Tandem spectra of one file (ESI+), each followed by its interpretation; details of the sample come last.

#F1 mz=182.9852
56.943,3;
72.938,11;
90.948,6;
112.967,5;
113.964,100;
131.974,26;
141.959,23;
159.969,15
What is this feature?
Likely inorganic or metal-containing ion. (p = 0.80). Retention time: 294 s.

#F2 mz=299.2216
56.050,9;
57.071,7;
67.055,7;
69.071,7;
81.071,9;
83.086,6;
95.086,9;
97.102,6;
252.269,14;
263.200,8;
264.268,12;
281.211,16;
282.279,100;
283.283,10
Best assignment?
Ion formula probably C17H31O4+. Much of the strong signal is not assigned to this ion. Retention time: 294 s.

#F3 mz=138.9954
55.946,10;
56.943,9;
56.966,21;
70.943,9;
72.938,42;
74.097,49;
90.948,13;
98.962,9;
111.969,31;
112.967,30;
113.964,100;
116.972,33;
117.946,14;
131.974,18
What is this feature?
Likely inorganic or metal-containing ion. (p = 0.80). Retention time: 295 s.

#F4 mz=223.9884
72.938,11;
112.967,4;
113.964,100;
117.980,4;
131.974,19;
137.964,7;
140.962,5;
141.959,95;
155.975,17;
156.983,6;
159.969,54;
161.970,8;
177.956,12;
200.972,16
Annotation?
Likely inorganic or metal-containing ion. (p = 0.80). Retention time: 295 s.

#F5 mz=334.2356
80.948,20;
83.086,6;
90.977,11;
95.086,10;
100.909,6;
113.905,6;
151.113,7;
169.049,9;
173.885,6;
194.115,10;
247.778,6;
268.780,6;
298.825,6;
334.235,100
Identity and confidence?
Composition C18H33NNaO3+; not identified further. Another ion of the same compound would help confirm this. Retention time: 296 s.

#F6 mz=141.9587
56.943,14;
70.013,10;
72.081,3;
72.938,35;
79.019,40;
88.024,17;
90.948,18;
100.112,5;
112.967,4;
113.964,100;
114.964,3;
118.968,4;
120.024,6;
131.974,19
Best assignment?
Likely inorganic or metal-containing ion. (p = 0.80). Retention time: 297 s.

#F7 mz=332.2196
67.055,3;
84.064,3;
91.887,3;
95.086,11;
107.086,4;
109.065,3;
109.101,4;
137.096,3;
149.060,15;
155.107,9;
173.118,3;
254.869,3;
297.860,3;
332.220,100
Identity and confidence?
Ion formula probably C18H31NNaO3+. This scan alone may not settle the call. (p = 0.71). Retention time: 297 s.
Fragment ions: m/z 67.055 C5H7+; m/z 95.086 C7H11+; m/z 107.086 C8H11+; m/z 109.065 C7H9O+; m/z 109.101 C8H13+; m/z 137.096 C9H13O+; m/z 149.060 C9H9O2+; m/z 155.107 C9H15O2+; m/z 173.118 C9H17O3+; m/z 332.220 C18H31NNaO3+ (precursor)

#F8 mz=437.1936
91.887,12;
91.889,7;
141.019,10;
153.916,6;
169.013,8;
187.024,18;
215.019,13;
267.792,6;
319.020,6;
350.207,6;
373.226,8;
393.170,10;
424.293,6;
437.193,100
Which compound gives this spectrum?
Composition C24H30NaO6+; not identified further. This scan alone may not settle the call. Retention time: 301 s.

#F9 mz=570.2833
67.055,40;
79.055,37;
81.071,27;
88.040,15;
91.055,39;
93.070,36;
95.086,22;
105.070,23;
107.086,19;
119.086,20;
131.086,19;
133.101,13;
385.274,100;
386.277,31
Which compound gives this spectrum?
Probably LPS 22:6, C28H44NO9P, as [M+H]+. (p = 0.88). Retention time: 302 s.
Fragment ions: m/z 67.055 C5H7+; m/z 79.055 C6H7+; m/z 81.071 C6H9+; m/z 88.040 C3H6NO2+; m/z 91.055 C7H7+; m/z 93.070 C7H9+; m/z 95.086 C7H11+; m/z 105.070 C8H9+; m/z 107.086 C8H11+; m/z 119.086 C9H11+; m/z 131.086 C10H11+; m/z 133.101 C10H13+; m/z 385.274 C25H37O3+

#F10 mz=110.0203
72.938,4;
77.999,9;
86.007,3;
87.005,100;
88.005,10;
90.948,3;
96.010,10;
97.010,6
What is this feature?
Reads as magnesium adduct ion (MgC2H4N3O+). This scan alone may not settle the call. (p = 0.89). Retention time: 302 s.

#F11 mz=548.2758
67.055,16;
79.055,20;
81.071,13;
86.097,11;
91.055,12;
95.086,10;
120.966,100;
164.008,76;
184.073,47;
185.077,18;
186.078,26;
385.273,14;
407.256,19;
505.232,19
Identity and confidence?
Composition C27H44NNaO7P+; not identified further. Class: Glycerophospholipids. (p = 0.99). Retention time: 303 s.
Fragment ions: m/z 67.055 C5H7+; m/z 79.055 C6H7+; m/z 81.071 C6H9+; m/z 86.097 C5H12N+; m/z 91.055 C7H7+; m/z 95.086 C7H11+; m/z 164.008 C2H8NNaO4P+; m/z 407.256 C25H36NaO3+

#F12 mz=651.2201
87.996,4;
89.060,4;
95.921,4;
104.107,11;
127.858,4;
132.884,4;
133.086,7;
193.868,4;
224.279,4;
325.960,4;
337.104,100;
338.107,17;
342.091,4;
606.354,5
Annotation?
Composition C36H36NaO10+; not identified further. Another ion of the same compound would help confirm this. Retention time: 304 s.

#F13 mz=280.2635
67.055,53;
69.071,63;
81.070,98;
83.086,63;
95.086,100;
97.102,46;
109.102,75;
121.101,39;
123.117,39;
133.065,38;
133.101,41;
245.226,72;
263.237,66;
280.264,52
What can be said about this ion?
Tentatively the lipid FA 18:2 amide (C18H33NO, [M+H]+). (p = 0.66). Retention time: 304 s.
Fragment ions: m/z 67.055 C5H7+; m/z 69.071 C5H9+; m/z 81.070 C6H9+; m/z 83.086 C6H11+; m/z 95.086 C7H11+; m/z 97.102 C7H13+; m/z 109.102 C8H13+; m/z 121.101 C9H13+; m/z 123.117 C9H15+; m/z 133.101 C10H13+; m/z 245.226 C18H29+; m/z 263.237 C18H31O+; m/z 280.264 C18H34NO+ (precursor)

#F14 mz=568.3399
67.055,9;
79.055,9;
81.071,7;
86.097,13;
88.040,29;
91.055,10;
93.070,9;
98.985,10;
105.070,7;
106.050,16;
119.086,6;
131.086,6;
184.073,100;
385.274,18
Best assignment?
C30H51NO7P+; most likely C30H50NO7P as [M+H]+. No structure assigned. Class: Glycerophospholipids. (p = 0.80). Retention time: 305 s.
Fragment ions: m/z 67.055 C5H7+; m/z 79.055 C6H7+; m/z 81.071 C6H9+; m/z 86.097 C5H12N+; m/z 88.040 C3H6NO2+; m/z 91.055 C7H7+; m/z 93.070 C7H9+; m/z 98.985 H4O4P+; m/z 105.070 C8H9+; m/z 106.050 C3H8NO3+; m/z 119.086 C9H11+; m/z 131.086 C10H11+; m/z 184.073 C5H15NO4P+; m/z 385.274 C25H37O3+

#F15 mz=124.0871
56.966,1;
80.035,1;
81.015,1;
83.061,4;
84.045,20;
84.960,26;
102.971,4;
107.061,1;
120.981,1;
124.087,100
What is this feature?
Ion formula probably C6H10N3+. This scan alone may not settle the call. Retention time: 305 s.

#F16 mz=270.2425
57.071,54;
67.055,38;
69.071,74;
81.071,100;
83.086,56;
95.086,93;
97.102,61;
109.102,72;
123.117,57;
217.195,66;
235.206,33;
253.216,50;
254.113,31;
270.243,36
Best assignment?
C16H32NO2+; most likely C16H28O2 as [M+NH4]+. No structure assigned. (p = 0.74). Retention time: 306 s.
Fragment ions: m/z 57.071 C4H9+; m/z 67.055 C5H7+; m/z 69.071 C5H9+; m/z 81.071 C6H9+; m/z 83.086 C6H11+; m/z 95.086 C7H11+; m/z 97.102 C7H13+; m/z 109.102 C8H13+; m/z 123.117 C9H15+; m/z 217.195 C16H25+; m/z 235.206 C16H27O+; m/z 253.216 C16H29O2+; m/z 270.243 C16H32NO2+ (precursor)

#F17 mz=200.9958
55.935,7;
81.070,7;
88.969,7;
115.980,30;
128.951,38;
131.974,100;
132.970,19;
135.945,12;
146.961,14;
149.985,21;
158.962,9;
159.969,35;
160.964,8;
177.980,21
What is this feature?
Likely inorganic or metal-containing ion. (p = 0.80). Retention time: 307 s.

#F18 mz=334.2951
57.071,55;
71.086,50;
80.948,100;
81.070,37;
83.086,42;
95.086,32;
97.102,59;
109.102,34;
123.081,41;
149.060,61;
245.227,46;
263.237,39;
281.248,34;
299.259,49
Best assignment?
Ion formula probably C18H40NO4+. (p = 0.83). Retention time: 308 s.
Fragment ions: m/z 57.071 C4H9+; m/z 71.086 C5H11+; m/z 81.070 C6H9+; m/z 83.086 C6H11+; m/z 95.086 C7H11+; m/z 97.102 C7H13+; m/z 109.102 C8H13+; m/z 123.081 C8H11O+; m/z 245.227 C18H29+; m/z 263.237 C18H31O+; m/z 281.248 C18H33O2+; m/z 299.259 C18H35O3+

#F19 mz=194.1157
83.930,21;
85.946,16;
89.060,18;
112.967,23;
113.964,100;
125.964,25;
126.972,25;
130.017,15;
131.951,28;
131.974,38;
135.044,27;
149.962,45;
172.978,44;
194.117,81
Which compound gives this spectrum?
Likely inorganic or metal-containing ion. (p = 0.80). Retention time: 309 s.

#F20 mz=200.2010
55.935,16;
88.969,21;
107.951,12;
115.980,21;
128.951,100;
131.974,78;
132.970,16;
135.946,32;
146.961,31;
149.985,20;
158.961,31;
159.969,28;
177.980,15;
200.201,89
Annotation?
Likely inorganic or metal-containing ion. (p = 0.80). Retention time: 311 s.

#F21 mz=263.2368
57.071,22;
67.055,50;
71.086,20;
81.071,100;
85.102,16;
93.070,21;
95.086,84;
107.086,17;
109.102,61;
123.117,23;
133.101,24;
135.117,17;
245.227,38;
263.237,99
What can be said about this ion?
Composition C18H31O+; not identified further. Class: Fatty Acyls. (p = 1.00). Retention time: 311 s.
Fragment ions: m/z 57.071 C4H9+; m/z 67.055 C5H7+; m/z 71.086 C5H11+; m/z 81.071 C6H9+; m/z 85.102 C6H13+; m/z 93.070 C7H9+; m/z 95.086 C7H11+; m/z 107.086 C8H11+; m/z 109.102 C8H13+; m/z 123.117 C9H15+; m/z 133.101 C10H13+; m/z 135.117 C10H15+; m/z 245.227 C18H29+; m/z 263.237 C18H31O+ (precursor)

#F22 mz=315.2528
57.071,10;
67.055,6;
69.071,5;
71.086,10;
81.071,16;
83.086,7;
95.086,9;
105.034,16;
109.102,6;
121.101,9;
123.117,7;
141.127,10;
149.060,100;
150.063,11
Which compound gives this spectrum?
Composition C18H35O4+; not identified further. Retention time: 311 s.

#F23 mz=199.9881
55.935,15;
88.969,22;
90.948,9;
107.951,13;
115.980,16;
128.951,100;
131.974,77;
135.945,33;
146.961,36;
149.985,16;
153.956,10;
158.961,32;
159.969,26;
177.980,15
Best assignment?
Likely inorganic or metal-containing ion. (p = 0.80). Retention time: 312 s.

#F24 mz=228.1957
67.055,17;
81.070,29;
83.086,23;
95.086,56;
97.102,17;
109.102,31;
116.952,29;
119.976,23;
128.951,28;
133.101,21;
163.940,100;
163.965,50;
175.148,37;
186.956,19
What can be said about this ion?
Composition C13H26NO2+; not identified further. This scan alone may not settle the call. Retention time: 312 s.

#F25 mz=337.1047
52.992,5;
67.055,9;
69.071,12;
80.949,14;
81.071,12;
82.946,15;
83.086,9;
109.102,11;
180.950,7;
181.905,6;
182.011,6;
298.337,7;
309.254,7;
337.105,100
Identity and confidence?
Ion formula probably C18H18NaO5+. This scan alone may not settle the call. Retention time: 314 s.

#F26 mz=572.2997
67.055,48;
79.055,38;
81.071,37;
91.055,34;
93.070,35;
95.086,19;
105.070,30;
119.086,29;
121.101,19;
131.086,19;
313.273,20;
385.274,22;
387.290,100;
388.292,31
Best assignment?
Tentatively the lipid LPS 22:5 (C28H46NO9P, [M+H]+). (p = 0.54). Retention time: 316 s.
Fragment ions: m/z 67.055 C5H7+; m/z 79.055 C6H7+; m/z 81.071 C6H9+; m/z 91.055 C7H7+; m/z 93.070 C7H9+; m/z 95.086 C7H11+; m/z 105.070 C8H9+; m/z 119.086 C9H11+; m/z 121.101 C9H13+; m/z 131.086 C10H11+; m/z 385.274 C25H37O3+; m/z 387.290 C25H39O3+

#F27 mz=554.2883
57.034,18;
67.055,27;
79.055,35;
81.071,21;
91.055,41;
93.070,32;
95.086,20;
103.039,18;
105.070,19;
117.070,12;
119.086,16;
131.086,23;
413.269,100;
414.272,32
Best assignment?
Tentatively the lipid LPS 22:5 (C28H46NO9P, [M+H-H2O]+). Another ion of the same compound would help confirm this. (p = 0.53). Retention time: 316 s.
Fragment ions: m/z 57.034 C3H5O+; m/z 67.055 C5H7+; m/z 79.055 C6H7+; m/z 81.071 C6H9+; m/z 91.055 C7H7+; m/z 93.070 C7H9+; m/z 95.086 C7H11+; m/z 103.039 C4H7O3+; m/z 105.070 C8H9+; m/z 117.070 C9H9+; m/z 119.086 C9H11+; m/z 131.086 C10H11+; m/z 413.269 C26H37O4+

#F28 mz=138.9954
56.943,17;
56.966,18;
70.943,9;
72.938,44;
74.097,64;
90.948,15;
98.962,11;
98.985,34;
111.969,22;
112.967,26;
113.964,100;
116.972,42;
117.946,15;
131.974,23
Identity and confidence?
Likely inorganic or metal-containing ion. (p = 0.80). Retention time: 317 s.

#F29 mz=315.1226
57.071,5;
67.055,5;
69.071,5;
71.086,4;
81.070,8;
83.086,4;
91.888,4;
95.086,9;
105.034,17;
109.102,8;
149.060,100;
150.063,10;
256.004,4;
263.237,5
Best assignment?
[M+H]+ of C18H18O5, probably Diethylene glycol dibenzoate, O=C(OCCOCCOC(=O)c1ccccc1)c1ccccc1. (p = 0.80). Retention time: 317 s.
Fragment ions: m/z 57.071 C4H9+; m/z 67.055 C5H7+; m/z 69.071 C5H9+; m/z 71.086 C5H11+; m/z 81.070 C6H9+; m/z 83.086 C6H11+; m/z 95.086 C7H11+; m/z 105.034 C7H5O+ benzoyl; m/z 109.102 C8H13+; m/z 149.060 C9H9O2+
Candidates for C18H18O5 [M+H]+, with the chance of each: 0.80 Diethylene glycol dibenzoate, O=C(OCCOCCOC(=O)c1ccccc1)c1ccccc1; 0.20 not listed

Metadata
Sample origin: Homo sapiens
Instrument: Q Exactive
Study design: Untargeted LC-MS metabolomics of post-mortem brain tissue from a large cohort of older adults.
Sample metadata: material: brain tissue
Project: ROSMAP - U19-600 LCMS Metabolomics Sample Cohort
